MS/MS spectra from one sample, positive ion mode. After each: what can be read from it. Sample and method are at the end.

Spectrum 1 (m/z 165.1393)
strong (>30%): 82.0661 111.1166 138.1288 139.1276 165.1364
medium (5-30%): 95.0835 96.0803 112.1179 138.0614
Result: Likely formula C10H16N2 ([M+H]+, ion C10H17N2+). tR 4.3 min.

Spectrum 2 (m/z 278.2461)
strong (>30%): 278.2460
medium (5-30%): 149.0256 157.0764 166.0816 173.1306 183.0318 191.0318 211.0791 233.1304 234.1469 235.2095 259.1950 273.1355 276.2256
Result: Tentative composition C18H32NO+. May be an in-source fragment. tR 4.5 min.

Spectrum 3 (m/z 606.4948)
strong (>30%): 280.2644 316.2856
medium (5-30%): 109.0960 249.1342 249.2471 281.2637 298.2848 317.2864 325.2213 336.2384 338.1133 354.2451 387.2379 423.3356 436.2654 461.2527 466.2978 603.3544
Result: Tentative formulas, best first: C33H68NO8+ (43% of fragment height). tR 4.9 min.

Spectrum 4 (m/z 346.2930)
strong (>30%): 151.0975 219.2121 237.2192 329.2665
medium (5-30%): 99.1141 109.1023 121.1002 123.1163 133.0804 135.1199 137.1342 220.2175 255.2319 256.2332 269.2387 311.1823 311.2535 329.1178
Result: Tentative composition C19H40NO4+. This ion alone may not settle the call. tR 6.8 min.
Assigned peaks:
121.1002 = C9H13+
123.1163 = C9H15+
237.2192 = C16H29O+
255.2319 = C16H31O2+
329.2665 = C19H37O4+

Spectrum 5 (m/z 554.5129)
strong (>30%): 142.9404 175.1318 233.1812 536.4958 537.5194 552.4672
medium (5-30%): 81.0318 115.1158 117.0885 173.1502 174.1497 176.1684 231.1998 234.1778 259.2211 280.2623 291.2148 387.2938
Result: Tentative composition C34H68NO4+. Much of the strong signal is not assigned to this ion. tR 9.0 min.

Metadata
Organism: Homo sapiens
Instrument: maXis
Preparation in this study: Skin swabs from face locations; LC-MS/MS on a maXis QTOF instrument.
Treatment: Colgate facial cleanser
Material: facial skin swab
Time: day 14, 4 hours after use
Project: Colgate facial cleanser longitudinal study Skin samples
